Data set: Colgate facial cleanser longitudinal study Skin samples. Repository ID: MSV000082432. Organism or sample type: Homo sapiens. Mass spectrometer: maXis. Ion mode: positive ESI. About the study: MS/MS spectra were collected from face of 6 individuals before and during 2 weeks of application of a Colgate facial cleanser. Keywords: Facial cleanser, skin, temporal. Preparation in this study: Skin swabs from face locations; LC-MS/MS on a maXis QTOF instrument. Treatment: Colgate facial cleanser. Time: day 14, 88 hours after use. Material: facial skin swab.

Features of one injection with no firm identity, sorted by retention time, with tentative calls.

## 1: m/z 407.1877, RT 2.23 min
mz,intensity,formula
407.189,100,precursor
213.118,6,C11H15F2N2+ (*N1CCN(c2cc(F)cc(F)c2)C(C)C1)
217.138,5,C15H18F+ (loss of C5H7FN4O3)
349.192,5,
345.172,4,
311.187,4,
405.145,4,
388.146,4,
226.048,3,C13H8NO3+ (loss of C7H17F2N3)
331.179,3,
405.191,3,
305.139,3,
339.218,3,
283.155,3,
391.174,3,
350.195,3,
289.039,3,
243.057,2,
302.014,2,
388.205,2,
363.150,2,C19H21F2N2O3+ (loss of CH4N2)
148.057,1,C6H8F2NO+
[M+H]+ of C20H24F2N4O3, probably aldumastat, CC1CN(C(=O)CCC2(C3CC3)NC(=O)NC2=O)CCN1c1cc(F)cc(F)c1.
Candidates for C20H24F2N4O3 [M+H]+, with the chance of each: 0.72 aldumastat, CC1CN(C(=O)CCC2(C3CC3)NC(=O)NC2=O)CCN1c1cc(F)cc(F)c1 | 0.28 something else

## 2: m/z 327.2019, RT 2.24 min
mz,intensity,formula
327.201,100,precursor
133.086,35,C6H13O3+ (loss of C8H18O5)
177.112,20,C8H17O4+ (loss of C6H14O4)
89.059,8,C4H9O2+
239.147,6,C10H23O6+ (loss of C4H8O2)
283.172,5,
221.138,3,C10H21O5+ (loss of C4H10O3)
178.113,3,
285.277,2,
195.119,2,
265.179,2,
93.072,2,
283.071,2,
90.066,2,
291.189,2,
309.201,2,
317.192,1,
211.103,1,
292.088,1,
267.270,1,
179.125,1,
267.171,1,
Tentatively heptaethylene glycol, OCCOCCOCCOCCOCCOCCOCCO (C14H30O8, [M+H]+). A better scan would help confirm this.
Candidates for C14H30O8 [M+H]+, with the chance of each: 0.57 heptaethylene glycol, OCCOCCOCCOCCOCCOCCOCCO | 0.05 CCOC(O)COCCOCCOCCOCCOCCO | 0.38 something else

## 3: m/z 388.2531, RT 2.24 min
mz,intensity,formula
371.227,100,C16H35O9+ (loss of NH3)
388.253,53,precursor
133.085,20,C6H13O3+ (*CCOCCOCCO)
372.228,19,
177.112,11,C8H17O4+ (*CCOCCOCCOCCO)
89.062,6,
189.127,6,C13H17O+ (loss of C3H21NO8)
195.117,5,C15H15+ (loss of CH23NO9)
327.202,5,C14H31O8+ (*OCCOCCOCCOCCOCCOCCOCCO)
163.089,4,
205.081,4,
301.111,4,
222.144,4,
328.218,4,
219.060,4,
345.128,4,
101.060,3,
147.062,3,
171.000,3,
148.065,3,
134.089,3,
178.110,3,
[M+NH4]+ of C16H34O9, probably Octaethylene glycol, OCCOCCOCCOCCOCCOCCOCCOCCO.
Candidates for C16H34O9 [M+NH4]+, with the chance of each: 0.86 Octaethylene glycol, OCCOCCOCCOCCOCCOCCOCCOCCO | 0.14 something else

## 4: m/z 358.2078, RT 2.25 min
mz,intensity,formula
341.181,100,C15H25N4O5+ (loss of NH3)
358.206,30,precursor
342.183,29,
103.038,13,C4H7O3+
147.064,12,C6H11O4+
133.083,11,
279.144,9,C13H19N4O3+ (loss of C2H9NO2)
169.046,8,
175.090,8,
87.042,7,
84.044,7,C4H6NO+
177.075,7,
152.080,7,
159.076,6,C6H11N2O3+ (loss of C9H17N3O2)
121.055,6,
229.114,6,
147.100,6,C7H15O3+
299.189,6,
191.085,6,
163.095,6,
280.136,6,
333.217,6,
Tentative composition C15H28N5O5+.

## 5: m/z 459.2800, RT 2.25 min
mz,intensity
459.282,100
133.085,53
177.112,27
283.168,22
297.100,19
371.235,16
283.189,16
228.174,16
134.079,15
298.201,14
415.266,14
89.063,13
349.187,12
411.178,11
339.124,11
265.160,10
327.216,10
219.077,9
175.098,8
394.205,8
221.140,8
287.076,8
[M+H]+ of C20H42O11, probably decaethylene glycol, OCCOCCOCCOCCOCCOCCOCCOCCOCCOCCO.

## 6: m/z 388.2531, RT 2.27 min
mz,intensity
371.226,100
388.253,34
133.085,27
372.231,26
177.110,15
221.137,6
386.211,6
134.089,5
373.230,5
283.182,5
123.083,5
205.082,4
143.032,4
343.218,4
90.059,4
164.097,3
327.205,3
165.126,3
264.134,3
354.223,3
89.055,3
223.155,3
Tentative composition C20H35N3NaO3+. A better scan would help confirm this.

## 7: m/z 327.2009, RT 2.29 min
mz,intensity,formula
327.200,100,precursor
133.086,28,C6H13O3+ (loss of C8H18O5)
177.110,13,
89.059,8,C4H9O2+
283.175,5,C12H27O7+ (loss of C2H4O)
221.141,5,
239.149,4,C10H23O6+ (loss of C4H8O2)
134.088,3,
178.117,2,
222.142,1,
284.176,1,
309.189,1,C14H29O7+ (loss of H2O)
195.118,1,
310.203,1,
107.073,1,
86.099,1,
Tentatively heptaethylene glycol, OCCOCCOCCOCCOCCOCCOCCO (C14H30O8, [M+H]+). A better scan would help confirm this.
Candidates for C14H30O8 [M+H]+, with the chance of each: 0.57 heptaethylene glycol, OCCOCCOCCOCCOCCOCCOCCO | 0.43 something else

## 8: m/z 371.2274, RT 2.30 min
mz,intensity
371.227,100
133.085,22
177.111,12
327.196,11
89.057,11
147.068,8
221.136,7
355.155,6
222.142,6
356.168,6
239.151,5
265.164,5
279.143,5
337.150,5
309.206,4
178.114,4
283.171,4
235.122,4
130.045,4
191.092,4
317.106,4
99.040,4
The ion is C16H35O9+.
